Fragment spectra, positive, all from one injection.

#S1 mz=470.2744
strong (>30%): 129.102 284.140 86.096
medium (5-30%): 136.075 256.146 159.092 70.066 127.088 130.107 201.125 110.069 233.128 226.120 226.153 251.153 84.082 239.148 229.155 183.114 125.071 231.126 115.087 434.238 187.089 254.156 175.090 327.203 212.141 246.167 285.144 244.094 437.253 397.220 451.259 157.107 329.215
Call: Low-mass fragments fit 159.092 C10H11N2+, 125.071 C6H9N2O+, 86.096 C5H12N+, 70.066 C4H8N+. Possible markers: 159.092 (tryptophan immonium), 86.096 (leucine or isoleucine immonium), 70.066 (proline immonium). Eluted at 250 s.

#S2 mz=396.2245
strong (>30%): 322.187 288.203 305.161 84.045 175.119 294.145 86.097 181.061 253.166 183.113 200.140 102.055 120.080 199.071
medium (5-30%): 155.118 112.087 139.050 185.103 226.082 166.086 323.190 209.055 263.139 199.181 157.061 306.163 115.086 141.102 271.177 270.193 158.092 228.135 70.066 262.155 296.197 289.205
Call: Neutral losses: C3H9NO2 to 305.161. Low-mass fragments fit 158.092 C6H12N3O2+, 157.061 C6H9N2O3+, 155.118 C8H15N2O+, 141.102 C7H13N2O+, 139.050 C6H7N2O2+, 120.080 C8H10N+, 115.086 C5H11N2O+, 112.087 C5H10N3+, 102.055 C4H8NO2+, 86.097 C5H12N+, 84.045 C4H6NO+, 70.066 C4H8N+. Possible markers: 120.080 (phenylalanine immonium), 86.097 (leucine or isoleucine immonium), 84.045 (glutamate or glutamine fragment). Tentative formulas, best first: C18H30N5O5+, score 0.25. Eluted at 245 s.

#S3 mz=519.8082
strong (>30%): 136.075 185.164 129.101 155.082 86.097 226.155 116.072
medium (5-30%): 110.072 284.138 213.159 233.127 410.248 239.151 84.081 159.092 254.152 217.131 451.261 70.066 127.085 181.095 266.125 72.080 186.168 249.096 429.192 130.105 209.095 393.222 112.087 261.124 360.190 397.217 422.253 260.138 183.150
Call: Low-mass fragments fit 159.092 C10H11N2+, 112.087 C5H10N3+, 84.081 C5H10N+, 72.080 C4H10N+, 70.066 C4H8N+. Possible markers: 84.081 (lysine or pipecolate immonium). Eluted at 248 s.

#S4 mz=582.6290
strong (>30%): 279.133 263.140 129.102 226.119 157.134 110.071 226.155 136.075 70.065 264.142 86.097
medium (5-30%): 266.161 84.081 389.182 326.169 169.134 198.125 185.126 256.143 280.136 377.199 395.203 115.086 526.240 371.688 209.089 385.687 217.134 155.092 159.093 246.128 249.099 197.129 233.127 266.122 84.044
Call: Low-mass fragments fit 169.134 C9H17N2O+, 157.134 C8H17N2O+, 155.092 C6H11N4O+, 129.102 C6H13N2O+, 115.086 C5H11N2O+, 110.071 C5H8N3+, 86.097 C5H12N+, 84.081 C5H10N+, 84.044 C4H6NO+, 70.065 C4H8N+. Possible markers: 110.071 (histidine immonium), 86.097 (leucine or isoleucine immonium), 84.081 (lysine or pipecolate immonium). Eluted at 247 s.

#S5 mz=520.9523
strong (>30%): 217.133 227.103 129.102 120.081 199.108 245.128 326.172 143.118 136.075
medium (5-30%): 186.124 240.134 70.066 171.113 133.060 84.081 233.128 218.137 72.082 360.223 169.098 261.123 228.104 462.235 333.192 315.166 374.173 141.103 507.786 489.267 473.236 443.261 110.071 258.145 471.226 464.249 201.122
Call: Low-mass fragments fit 171.113 C8H15N2O2+, 141.103 C7H13N2O+, 120.081 C8H10N+, 110.071 C5H8N3+, 84.081 C5H10N+, 70.066 C4H8N+. Possible markers: 120.081 (phenylalanine immonium), 84.081 (lysine or pipecolate immonium), 70.066 (proline immonium). Eluted at 242 s.

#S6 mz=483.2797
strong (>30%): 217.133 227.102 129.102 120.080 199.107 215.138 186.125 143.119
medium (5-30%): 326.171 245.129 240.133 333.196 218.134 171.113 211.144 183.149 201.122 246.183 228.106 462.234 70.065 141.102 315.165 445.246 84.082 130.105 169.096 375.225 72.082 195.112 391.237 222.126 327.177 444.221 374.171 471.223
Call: Low-mass fragments fit 143.119 C7H15N2O+, 120.080 C8H10N+, 70.065 C4H8N+. Possible markers: 120.080 (phenylalanine immonium). Eluted at 247 s.

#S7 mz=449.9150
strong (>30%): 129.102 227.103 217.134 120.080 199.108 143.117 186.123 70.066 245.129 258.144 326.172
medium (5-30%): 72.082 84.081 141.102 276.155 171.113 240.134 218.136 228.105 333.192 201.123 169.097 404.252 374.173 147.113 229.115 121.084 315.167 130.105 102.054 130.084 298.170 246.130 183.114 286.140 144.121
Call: Low-mass fragments fit 171.113 C8H15N2O2+, 169.097 C8H13N2O2+, 147.113 C6H15N2O2+, 141.102 C7H13N2O+, 120.080 C8H10N+, 84.081 C5H10N+. Possible markers: 120.080 (phenylalanine immonium), 84.081 (lysine or pipecolate immonium). Eluted at 238 s.

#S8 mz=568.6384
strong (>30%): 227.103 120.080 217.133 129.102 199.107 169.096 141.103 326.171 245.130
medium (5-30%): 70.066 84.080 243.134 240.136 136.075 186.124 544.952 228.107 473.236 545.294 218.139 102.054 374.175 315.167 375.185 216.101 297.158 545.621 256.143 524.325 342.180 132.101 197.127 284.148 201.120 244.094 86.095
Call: Low-mass fragments fit 141.103 C7H13N2O+, 136.075 C8H10NO+, 84.080 C5H10N+, 70.066 C4H8N+. Possible markers: 136.075 (tyrosine immonium), 84.080 (lysine or pipecolate immonium), 70.066 (proline immonium). Eluted at 250 s.

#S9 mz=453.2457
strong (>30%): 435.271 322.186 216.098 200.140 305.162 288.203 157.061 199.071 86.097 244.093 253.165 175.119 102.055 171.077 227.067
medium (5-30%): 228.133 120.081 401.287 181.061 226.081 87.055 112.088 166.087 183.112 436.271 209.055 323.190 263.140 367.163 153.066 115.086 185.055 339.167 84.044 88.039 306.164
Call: Low-mass fragments fit 166.087 C9H12NO2+, 157.061 C6H9N2O3+, 153.066 C7H9N2O2+, 120.081 C8H10N+, 115.086 C5H11N2O+, 102.055 C4H8NO2+, 88.039 C3H6NO2+, 87.055 C3H7N2O+, 86.097 C5H12N+, 84.044 C4H6NO+. Possible markers: 120.081 (phenylalanine immonium), 86.097 (leucine or isoleucine immonium), 84.044 (glutamate or glutamine fragment). Eluted at 245 s.

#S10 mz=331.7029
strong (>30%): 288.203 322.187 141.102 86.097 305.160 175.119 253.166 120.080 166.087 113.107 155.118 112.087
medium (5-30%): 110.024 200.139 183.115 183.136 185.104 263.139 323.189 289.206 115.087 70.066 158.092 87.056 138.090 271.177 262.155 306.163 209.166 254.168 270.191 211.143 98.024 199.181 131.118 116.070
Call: Low-mass fragments fit 131.118 C6H15N2O+, 120.080 C8H10N+, 116.070 C5H10NO2+, 115.087 C5H11N2O+, 113.107 C6H13N2+, 110.024 C5H4NO2+, 98.024 C4H4NO2+, 87.056 C3H7N2O+, 86.097 C5H12N+, 70.066 C4H8N+. Possible markers: 120.080 (phenylalanine immonium), 86.097 (leucine or isoleucine immonium). Eluted at 241 s.

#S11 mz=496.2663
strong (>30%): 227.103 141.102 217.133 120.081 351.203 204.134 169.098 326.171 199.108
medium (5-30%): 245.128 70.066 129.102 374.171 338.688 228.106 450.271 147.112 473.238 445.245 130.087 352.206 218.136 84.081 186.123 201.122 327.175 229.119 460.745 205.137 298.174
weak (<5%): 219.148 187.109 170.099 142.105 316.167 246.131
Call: Low-mass fragments fit 147.112 C6H15N2O2+, 130.087 C6H12NO2+, 129.102 C6H13N2O+, 120.081 C8H10N+, 84.081 C5H10N+, 70.066 C4H8N+. Possible markers: 120.081 (phenylalanine immonium), 70.066 (proline immonium). Eluted at 246 s.

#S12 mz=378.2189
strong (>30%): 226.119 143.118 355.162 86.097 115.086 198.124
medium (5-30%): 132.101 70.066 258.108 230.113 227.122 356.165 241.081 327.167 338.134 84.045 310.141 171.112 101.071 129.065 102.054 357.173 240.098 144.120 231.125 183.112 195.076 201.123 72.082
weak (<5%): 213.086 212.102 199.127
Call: Low-mass fragments fit 143.118 C7H15N2O+, 129.065 C5H9N2O2+, 115.086 C5H11N2O+, 101.071 C4H9N2O+, 86.097 C5H12N+, 84.045 C4H6NO+. Possible markers: 86.097 (leucine or isoleucine immonium). Eluted at 242 s.

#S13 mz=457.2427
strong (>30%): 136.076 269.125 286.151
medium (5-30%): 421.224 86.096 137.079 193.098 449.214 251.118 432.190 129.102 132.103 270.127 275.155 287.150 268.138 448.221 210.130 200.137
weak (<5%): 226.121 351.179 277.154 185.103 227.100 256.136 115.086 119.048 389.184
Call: Low-mass fragments fit 136.076 C8H10NO+, 129.102 C6H13N2O+, 86.096 C5H12N+. Possible markers: 136.076 (tyrosine immonium), 86.096 (leucine or isoleucine immonium). Eluted at 239 s.

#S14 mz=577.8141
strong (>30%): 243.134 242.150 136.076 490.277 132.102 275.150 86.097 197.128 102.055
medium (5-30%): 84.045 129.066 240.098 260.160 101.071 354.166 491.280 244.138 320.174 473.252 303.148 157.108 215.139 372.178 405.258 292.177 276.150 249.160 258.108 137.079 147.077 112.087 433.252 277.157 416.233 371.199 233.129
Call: Low-mass fragments fit 157.108 C6H13N4O+, 147.077 C5H11N2O3+, 136.076 C8H10NO+, 132.102 C6H14NO2+, 129.066 C5H9N2O2+, 102.055 C4H8NO2+, 101.071 C4H9N2O+, 86.097 C5H12N+. Possible markers: 136.076 (tyrosine immonium), 86.097 (leucine or isoleucine immonium). Eluted at 251 s.

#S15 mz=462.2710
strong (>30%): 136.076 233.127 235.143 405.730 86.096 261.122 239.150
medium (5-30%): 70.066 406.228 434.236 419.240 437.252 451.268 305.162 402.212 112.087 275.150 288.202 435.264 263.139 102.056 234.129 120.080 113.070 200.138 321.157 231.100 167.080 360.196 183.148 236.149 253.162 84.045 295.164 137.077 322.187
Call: Low-mass fragments fit 136.076 C8H10NO+, 112.087 C5H10N3+, 86.096 C5H12N+, 84.045 C4H6NO+, 70.066 C4H8N+. Possible markers: 136.076 (tyrosine immonium), 86.096 (leucine or isoleucine immonium), 70.066 (proline immonium). Eluted at 248 s.

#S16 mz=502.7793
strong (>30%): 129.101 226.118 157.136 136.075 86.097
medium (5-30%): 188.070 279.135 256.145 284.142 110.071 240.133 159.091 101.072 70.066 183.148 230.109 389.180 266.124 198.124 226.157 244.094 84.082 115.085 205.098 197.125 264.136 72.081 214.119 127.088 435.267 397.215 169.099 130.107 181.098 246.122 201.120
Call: Low-mass fragments fit 110.071 C5H8N3+, 72.081 C4H10N+. Possible markers: 110.071 (histidine immonium). Eluted at 249 s.

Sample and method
Source given for the study: food metagenome
MS platform: maXis
Run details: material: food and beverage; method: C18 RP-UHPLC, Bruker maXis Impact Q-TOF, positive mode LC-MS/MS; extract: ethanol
Project: Global Foodomics dataset 3500
